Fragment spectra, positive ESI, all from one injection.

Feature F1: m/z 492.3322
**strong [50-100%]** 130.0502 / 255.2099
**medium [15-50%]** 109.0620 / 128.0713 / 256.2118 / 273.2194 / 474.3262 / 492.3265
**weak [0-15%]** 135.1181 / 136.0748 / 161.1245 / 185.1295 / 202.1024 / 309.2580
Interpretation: Ion formula probably C28H46NO6+. Confidence 0.54. Elutes at 4.5 min.
Annotated peaks: 492.3265 precursor | 309.2580 C23H33+ | 273.2194 C19H29O+ | 255.2099 C19H27+ | 136.0748 C8H10NO+ | 135.1181 C10H15+ | 130.0502 C5H8NO3+ | 128.0713 C6H10NO2+

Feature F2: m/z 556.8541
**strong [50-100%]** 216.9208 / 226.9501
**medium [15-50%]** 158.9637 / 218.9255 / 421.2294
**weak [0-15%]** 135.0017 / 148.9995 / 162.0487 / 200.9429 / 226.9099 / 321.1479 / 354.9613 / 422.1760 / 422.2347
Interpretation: Reads as inorganic or metal-containing ion. Confidence 0.80. Elutes at 10.5 min.

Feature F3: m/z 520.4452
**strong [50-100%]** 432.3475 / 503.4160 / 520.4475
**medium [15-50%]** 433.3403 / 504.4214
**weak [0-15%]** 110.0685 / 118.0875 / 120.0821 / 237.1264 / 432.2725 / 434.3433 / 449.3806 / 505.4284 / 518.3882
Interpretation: Neutral losses: NH3 to 503.4160. Fragments with one fitting formula: 118.0875 C5H12NO2+. Formula: undetermined. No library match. Elutes at 3.8 min.

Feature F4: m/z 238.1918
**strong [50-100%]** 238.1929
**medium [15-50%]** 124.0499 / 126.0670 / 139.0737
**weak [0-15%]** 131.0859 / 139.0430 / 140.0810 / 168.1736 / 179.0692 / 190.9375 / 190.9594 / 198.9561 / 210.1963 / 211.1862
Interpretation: Neutral losses: CO to 210.1963. Fragments with one fitting formula: 168.1736 C11H22N+. Candidate ion formulas, none certain: C13H24N3O+ (score 0.19, explains 56%). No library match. Elutes at 4.5 min.

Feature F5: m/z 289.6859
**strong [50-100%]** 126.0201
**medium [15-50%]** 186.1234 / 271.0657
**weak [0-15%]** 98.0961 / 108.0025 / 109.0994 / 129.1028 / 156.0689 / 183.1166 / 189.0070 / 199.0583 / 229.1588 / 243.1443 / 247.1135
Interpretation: Formula: undetermined. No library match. Elutes at 3.3 min.

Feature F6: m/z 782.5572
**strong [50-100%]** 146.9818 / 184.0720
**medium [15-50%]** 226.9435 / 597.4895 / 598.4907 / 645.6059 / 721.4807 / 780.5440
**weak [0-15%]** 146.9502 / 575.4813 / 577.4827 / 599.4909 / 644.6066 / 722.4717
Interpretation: Ion formula probably C42H82NNaO8P+. Class: Glycerophospholipids. This scan alone may not settle the call. Confidence 0.87. Elutes at 11.7 min.
Annotated peaks: 146.9818 C2H5NaO4P+

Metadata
Source given for the study: animalia
MS platform: maXis
Preparation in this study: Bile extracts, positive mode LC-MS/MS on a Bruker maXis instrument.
Run details: method: positive mode LC-MS/MS, maXis; material: bile
Data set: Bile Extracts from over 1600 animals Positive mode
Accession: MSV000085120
